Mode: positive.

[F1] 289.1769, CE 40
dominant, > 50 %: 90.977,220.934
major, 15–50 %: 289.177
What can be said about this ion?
Best ion formula, uncertain: C16H26NaO3+. This ion alone may not settle the call. Some main peaks are unassigned, so the spectrum may be mixed. The spectrum may be mixed. It comes off at 425 s.

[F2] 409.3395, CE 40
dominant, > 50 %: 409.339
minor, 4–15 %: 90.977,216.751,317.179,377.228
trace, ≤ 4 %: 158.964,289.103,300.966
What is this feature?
The ion is C22H46N2NaO3+. This ion alone may not settle the call. The spectrum may be mixed. It comes off at 425 s.

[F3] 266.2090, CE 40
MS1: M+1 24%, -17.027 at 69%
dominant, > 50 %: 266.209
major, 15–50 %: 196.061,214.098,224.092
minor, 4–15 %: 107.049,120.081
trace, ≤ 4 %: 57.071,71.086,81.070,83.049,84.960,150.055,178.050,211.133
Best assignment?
By mass alone: 57.071 C4H9+. No confident formula. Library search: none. It comes off at 426 s.

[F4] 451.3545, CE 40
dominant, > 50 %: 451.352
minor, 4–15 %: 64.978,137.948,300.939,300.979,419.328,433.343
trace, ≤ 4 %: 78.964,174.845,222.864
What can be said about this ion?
Best ion formula, uncertain: C29H48NaO2+. This ion alone may not settle the call. The spectrum may be mixed. It comes off at 426 s.

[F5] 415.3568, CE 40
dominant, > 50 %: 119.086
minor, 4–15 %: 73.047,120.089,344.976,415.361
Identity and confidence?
Likely formula C28H46O2 ([M+H]+, ion C28H47O2+). (p = 0.86) The spectrum may be mixed. It comes off at 426 s.
Peak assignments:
119.086: C9H11+
415.361: precursor

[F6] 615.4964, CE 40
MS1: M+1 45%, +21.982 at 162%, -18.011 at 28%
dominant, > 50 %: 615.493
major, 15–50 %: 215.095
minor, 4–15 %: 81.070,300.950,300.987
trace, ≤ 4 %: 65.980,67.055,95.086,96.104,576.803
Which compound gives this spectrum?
By mass alone: 95.086 C7H11+, 81.070 C6H9+, 67.055 C5H7+. No confident formula. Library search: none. It comes off at 426 s.

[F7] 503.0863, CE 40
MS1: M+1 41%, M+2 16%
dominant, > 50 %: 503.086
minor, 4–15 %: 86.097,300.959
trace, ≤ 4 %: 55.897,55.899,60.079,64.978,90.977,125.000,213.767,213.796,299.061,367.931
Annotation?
Likely inorganic or metal-containing ion. (p = 0.80). It comes off at 426 s.

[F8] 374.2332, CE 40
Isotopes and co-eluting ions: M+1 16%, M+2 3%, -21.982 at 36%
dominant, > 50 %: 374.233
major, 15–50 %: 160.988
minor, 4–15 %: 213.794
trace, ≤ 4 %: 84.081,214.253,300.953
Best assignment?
[M+Na]+ of C17H37NO4S; probably dodecyl-(2-hydroxy-3-sulfopropyl)-dimethylazanium, CCCCCCCCCCCC[N+](C)(C)CC(O)CS(=O)(=O)[O-] or a near isomer. (p = 0.72). It comes off at 426 s.
Peak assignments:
84.081: C5H10N+
160.988: C3H6NaO4S+
214.253: C14H32N+
374.233: precursor
Candidates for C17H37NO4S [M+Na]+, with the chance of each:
dodecyl-(2-hydroxy-3-sulfopropyl)-dimethylazanium, CCCCCCCCCCCC[N+](C)(C)CC(O)CS(=O)(=O)[O-], p=72%
other, p=28%

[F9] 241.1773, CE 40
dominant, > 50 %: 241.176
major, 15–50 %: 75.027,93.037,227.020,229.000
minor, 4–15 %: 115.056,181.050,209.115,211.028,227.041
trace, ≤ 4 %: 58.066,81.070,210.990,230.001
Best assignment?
No confident formula. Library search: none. The spectrum may be mixed. It comes off at 426 s.

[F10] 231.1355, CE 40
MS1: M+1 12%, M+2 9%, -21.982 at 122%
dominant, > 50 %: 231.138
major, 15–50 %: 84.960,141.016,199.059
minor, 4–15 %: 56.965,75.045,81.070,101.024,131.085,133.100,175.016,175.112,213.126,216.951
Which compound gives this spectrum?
Losses from the precursor: H2O to 213.126. By mass alone: 101.024 C4H5O3+, 81.070 C6H9+, 75.045 C3H7O2+. No confident formula. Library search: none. It comes off at 427 s.

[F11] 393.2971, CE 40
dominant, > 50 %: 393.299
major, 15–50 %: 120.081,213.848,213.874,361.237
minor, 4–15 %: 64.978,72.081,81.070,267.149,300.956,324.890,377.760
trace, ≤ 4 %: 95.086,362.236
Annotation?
By mass alone: 120.081 C8H10N+, 95.086 C7H11+, 81.070 C6H9+, 72.081 C4H10N+. No confident formula. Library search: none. The spectrum may be mixed. It comes off at 428 s.

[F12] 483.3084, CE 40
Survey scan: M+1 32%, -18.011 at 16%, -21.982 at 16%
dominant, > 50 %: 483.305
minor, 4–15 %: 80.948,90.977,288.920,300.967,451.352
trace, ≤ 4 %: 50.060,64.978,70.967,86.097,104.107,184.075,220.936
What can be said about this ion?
By mass alone: 104.107 C5H14NO+, 86.097 C5H12N+. No confident formula. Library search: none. It comes off at 428 s.

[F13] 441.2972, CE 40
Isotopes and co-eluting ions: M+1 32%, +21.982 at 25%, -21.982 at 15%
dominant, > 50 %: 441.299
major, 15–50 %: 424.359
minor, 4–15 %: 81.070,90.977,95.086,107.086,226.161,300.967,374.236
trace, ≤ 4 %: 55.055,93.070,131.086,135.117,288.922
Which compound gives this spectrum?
By mass alone: 135.117 C10H15+, 131.086 C10H11+, 107.086 C8H11+, 95.086 C7H11+, 93.070 C7H9+, 81.070 C6H9+, 55.055 C4H7+. No confident formula. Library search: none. It comes off at 428 s.

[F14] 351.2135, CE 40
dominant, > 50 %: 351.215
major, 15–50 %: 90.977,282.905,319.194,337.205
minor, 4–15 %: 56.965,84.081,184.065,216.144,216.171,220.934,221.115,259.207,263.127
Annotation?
By mass alone: 84.081 C5H10N+. No confident formula. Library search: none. The spectrum may be mixed. It comes off at 428 s.

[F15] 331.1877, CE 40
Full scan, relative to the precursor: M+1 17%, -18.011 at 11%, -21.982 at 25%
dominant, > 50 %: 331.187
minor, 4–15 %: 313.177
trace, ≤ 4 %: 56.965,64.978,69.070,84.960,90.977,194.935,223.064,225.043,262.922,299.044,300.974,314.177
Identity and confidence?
Losses from the precursor: H2O to 313.177. By mass alone: 69.070 C5H9+. No confident formula. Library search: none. It comes off at 429 s.

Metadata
Species: Triticum aestivum
Acquired on: Thermo Q Exactive HF-X Orbitrap
Sample: strain: Zhengmai 7698; extract: 80% methanol; method: positive polarity, C18; material: grain; chromatography: Reversed phase; Thermo Hypersil GOLD C18 (100 x 2.1mm, 1.9um); sample source: wheat grains
Title: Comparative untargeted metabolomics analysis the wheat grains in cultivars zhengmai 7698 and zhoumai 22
